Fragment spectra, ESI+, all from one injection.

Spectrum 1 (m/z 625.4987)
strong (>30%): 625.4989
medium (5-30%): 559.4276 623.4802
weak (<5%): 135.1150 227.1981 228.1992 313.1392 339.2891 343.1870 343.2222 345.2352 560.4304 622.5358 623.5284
Ion formula probably C35H70NaO7+. Another ion of the same compound would help confirm this. Eluted at 11.4 min.

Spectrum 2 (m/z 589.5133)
strong (>30%): 283.2610 [C18H35O2+] 589.5132 [C36H70NaO4+ (precursor)]
medium (5-30%): 119.0803 265.2499 [C16H34NaO+] 281.2412 282.2556 284.2666 303.1908 587.4568 587.4933
weak (<5%): 107.0793 191.1741 192.1453 310.3067
Ion formula probably C36H70NaO4+. Another ion of the same compound would help confirm this. Eluted at 11.4 min.

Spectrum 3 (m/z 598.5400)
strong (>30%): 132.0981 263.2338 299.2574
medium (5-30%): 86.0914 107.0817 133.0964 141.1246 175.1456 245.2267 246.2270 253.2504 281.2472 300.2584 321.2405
C36H72NO5+; most likely C36H68O5 as [M+NH4]+. No structure assigned. Eluted at 11.4 min.

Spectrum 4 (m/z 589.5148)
strong (>30%): 283.2609 [C18H35O2+] 587.4944 589.5156 [C36H70NaO4+ (precursor)]
medium (5-30%): 281.2470 [C18H33O2+] 284.2521 303.1897 333.2713
weak (<5%): 107.0820 267.2635 291.1923 [C16H28NaO3+]
Ion formula probably C36H70NaO4+. Another ion of the same compound would help confirm this. Eluted at 11.4 min.

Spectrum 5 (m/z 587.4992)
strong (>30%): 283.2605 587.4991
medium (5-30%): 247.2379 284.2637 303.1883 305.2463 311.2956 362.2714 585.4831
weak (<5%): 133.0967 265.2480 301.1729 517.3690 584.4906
Ion formula probably C36H68NaO4+. Eluted at 11.5 min.

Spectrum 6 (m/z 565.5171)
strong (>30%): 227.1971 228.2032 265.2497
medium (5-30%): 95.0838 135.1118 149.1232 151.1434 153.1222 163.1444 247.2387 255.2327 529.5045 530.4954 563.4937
Ion formula probably C36H69O4+. Much of the strong signal is not assigned to this ion. Eluted at 11.5 min.

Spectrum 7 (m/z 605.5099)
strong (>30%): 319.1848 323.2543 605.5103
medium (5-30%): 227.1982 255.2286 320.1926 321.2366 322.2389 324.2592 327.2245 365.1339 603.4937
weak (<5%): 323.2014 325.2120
Ion formula probably C36H70NaO5+. Another ion of the same compound would help confirm this. Eluted at 11.5 min.

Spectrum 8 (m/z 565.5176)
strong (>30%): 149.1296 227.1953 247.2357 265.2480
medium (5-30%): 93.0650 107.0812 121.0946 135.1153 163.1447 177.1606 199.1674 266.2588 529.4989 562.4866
The ion is C36H69O4+. Much of the strong signal is not assigned to this ion. Eluted at 11.5 min.

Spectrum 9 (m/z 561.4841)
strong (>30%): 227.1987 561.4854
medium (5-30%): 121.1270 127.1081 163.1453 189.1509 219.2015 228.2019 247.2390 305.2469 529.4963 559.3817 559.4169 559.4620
Formula: undetermined. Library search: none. Eluted at 11.5 min.

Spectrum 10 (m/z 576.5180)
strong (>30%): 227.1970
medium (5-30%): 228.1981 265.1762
The ion is C33H70NO6+. This scan alone may not settle the call. Much of the strong signal is not assigned to this ion. Eluted at 11.5 min.

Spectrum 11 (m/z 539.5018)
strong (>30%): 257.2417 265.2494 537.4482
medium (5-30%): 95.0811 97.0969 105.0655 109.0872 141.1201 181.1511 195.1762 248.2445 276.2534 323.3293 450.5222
Ion formula probably C34H67O4+. Much of the strong signal is not assigned to this ion. Eluted at 11.6 min.

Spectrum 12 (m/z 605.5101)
strong (>30%): 323.2533 [C18H36NaO3+] 605.5099 [C36H70NaO5+ (precursor)]
medium (5-30%): 324.2574
C36H70NaO5+; most likely C36H70O5 as [M+Na]+. No structure assigned. Eluted at 11.6 min.
Ranked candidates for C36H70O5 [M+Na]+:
0.18 12-(12-hydroxyoctadecanoyloxy)octadecanoic acid, CCCCCCC(O)CCCCCCCCCCC(=O)OC(CCCCCC)CCCCCCCCCCC(=O)O
0.09 12-(7-hydroxyoctadecanoyloxy)octadecanoic acid, CCCCCCCCCCCC(O)CCCCCC(=O)OC(CCCCCC)CCCCCCCCCCC(=O)O
0.05 2-(18-hydroxyoctadecanoyloxy)octadecanoic acid, CCCCCCCCCCCCCCCCC(OC(=O)CCCCCCCCCCCCCCCCCO)C(=O)O
0.05 2-(12-hydroxyoctadecanoyloxy)octadecanoic acid, CCCCCCCCCCCCCCCCC(OC(=O)CCCCCCCCCCC(O)CCCCCC)C(=O)O
0.05 12-hydroxyoctadecanoyl 12-hydroxyoctadecanoate, CCCCCCC(O)CCCCCCCCCCC(=O)OC(=O)CCCCCCCCCCC(O)CCCCCC
0.58 other

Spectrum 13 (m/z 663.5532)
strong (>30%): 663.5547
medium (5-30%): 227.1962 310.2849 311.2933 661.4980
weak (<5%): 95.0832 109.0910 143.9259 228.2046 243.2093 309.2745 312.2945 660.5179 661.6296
Ion formula probably C41H75O6+. Eluted at 11.6 min.

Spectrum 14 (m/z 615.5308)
strong (>30%): 309.2772 [C20H37O2+] 615.5320 [C38H72NaO4+ (precursor)]
medium (5-30%): 305.1682 305.2439 [C18H34NaO2+] 307.2723 310.2800 311.2899 333.2749 [C20H38NaO2+] 613.4877
weak (<5%): 249.2428
Ion formula probably C38H72NaO4+. Eluted at 11.7 min.
Ranked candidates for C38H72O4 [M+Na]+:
0.21 ethyl (E)-18-octadecanoyloxyoctadec-9-enoate, CCCCCCCCCCCCCCCCCC(=O)OCCCCCCCCC=CCCCCCCCC(=O)OCC
0.12 2-[(Z)-octadec-9-enoyl]oxyethyl octadecanoate, CCCCCCCCC=CCCCCCCCC(=O)OCCOC(=O)CCCCCCCCCCCCCCCCC
0.67 other

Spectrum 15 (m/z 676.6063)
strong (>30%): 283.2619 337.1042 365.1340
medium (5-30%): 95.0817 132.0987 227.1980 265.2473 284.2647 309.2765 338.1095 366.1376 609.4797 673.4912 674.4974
Ion formula probably C39H82NO7+. Eluted at 11.7 min.

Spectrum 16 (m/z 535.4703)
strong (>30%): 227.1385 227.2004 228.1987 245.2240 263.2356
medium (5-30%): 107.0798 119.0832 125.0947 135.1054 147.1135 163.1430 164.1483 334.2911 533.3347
Ion formula probably C34H63O4+. Much of the strong signal is not assigned to this ion. Eluted at 11.8 min.

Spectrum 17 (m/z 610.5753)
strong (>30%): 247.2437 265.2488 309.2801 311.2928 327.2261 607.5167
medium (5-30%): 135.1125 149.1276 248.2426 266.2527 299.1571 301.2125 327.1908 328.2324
Ion formula probably C38H76NO4+. Much of the strong signal is not assigned to this ion. Eluted at 11.8 min.

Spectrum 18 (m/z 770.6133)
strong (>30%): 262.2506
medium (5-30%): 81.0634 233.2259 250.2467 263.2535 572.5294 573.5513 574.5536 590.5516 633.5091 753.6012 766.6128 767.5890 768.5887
The ion is C44H84NO9+. Eluted at 11.8 min.

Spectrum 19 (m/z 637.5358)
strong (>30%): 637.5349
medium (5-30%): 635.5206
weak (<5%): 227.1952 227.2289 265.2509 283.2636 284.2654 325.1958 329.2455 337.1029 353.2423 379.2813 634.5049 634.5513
Ion formula probably C39H73O6+. This scan alone may not settle the call. Eluted at 11.9 min.

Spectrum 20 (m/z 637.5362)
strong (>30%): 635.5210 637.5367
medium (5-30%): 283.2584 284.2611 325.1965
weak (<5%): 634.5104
Ion formula probably C39H73O6+. This scan alone may not settle the call. Eluted at 11.9 min.

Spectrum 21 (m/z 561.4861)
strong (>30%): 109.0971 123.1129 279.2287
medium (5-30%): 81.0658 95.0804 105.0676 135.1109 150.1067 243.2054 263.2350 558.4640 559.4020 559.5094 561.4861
Ion formula probably C36H65O4+. This scan alone may not settle the call. Much of the strong signal is not assigned to this ion. Eluted at 11.9 min.

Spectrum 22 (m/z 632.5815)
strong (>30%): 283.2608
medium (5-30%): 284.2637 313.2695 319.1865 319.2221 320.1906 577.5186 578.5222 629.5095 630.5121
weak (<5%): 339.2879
The ion is C37H78NO6+. Much of the strong signal is not assigned to this ion. Eluted at 11.9 min.

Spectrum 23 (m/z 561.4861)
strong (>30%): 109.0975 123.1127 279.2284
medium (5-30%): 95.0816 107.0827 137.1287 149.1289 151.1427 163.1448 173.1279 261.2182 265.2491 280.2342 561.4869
Ion formula probably C36H65O4+. This scan alone may not settle the call. Much of the strong signal is not assigned to this ion. Eluted at 11.9 min.

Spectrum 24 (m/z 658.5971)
strong (>30%): 309.2765 [C20H37O2+]
medium (5-30%): 310.2809 311.2879 339.2863
weak (<5%): 265.2484 603.5363
Ion formula probably C39H80NO6+. Eluted at 12.0 min.
Ranked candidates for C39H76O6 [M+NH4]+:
0.15 CCCCCCCCC=CCCCCCCCC(=O)OCCOCCOCCOCCOCCCCCCCCCCCCC (in silico)
0.85 other

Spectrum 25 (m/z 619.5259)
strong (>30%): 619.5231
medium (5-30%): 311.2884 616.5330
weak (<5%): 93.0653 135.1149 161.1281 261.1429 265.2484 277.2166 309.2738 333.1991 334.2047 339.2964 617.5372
Low-mass fragments fit 161.1281 C7H17N2O2+. Formula: undetermined. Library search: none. Eluted at 12.0 min.

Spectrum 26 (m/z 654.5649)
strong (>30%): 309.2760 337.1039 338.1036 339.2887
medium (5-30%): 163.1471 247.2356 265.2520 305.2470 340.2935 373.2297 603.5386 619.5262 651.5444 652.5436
Ion formula probably C37H77NNaO6+. Another ion of the same compound would help confirm this. Eluted at 12.0 min.

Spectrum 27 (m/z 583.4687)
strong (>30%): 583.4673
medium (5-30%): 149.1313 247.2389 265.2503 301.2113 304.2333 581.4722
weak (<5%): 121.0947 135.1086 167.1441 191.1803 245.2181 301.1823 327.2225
Ion formula probably C38H63O4+. This scan alone may not settle the call. Eluted at 12.0 min.

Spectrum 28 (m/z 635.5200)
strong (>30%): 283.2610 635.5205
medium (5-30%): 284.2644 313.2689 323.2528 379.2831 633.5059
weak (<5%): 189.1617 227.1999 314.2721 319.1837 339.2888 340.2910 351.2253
The ion is C37H72NaO6+. Another ion of the same compound would help confirm this. Eluted at 12.1 min.

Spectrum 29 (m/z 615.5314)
strong (>30%): 309.2773 [C20H37O2+] 615.5271 [C38H72NaO4+ (precursor)]
medium (5-30%): 310.2819 311.2881 313.2718 [C19H37O3+] 314.2762 339.2854 [C19H40NaO3+] 577.5213
weak (<5%): 109.0969 333.2719 578.5181
Ion formula probably C38H72NaO4+. Another ion of the same compound would help confirm this. Eluted at 12.1 min.

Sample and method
Organism or sample type: Homo sapiens
Acquired on: maXis
Study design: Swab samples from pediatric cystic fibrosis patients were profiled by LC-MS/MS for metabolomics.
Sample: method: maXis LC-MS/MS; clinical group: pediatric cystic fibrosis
Title: Pediatric CF samples
Keywords: Cystic fibrosis, pediatric
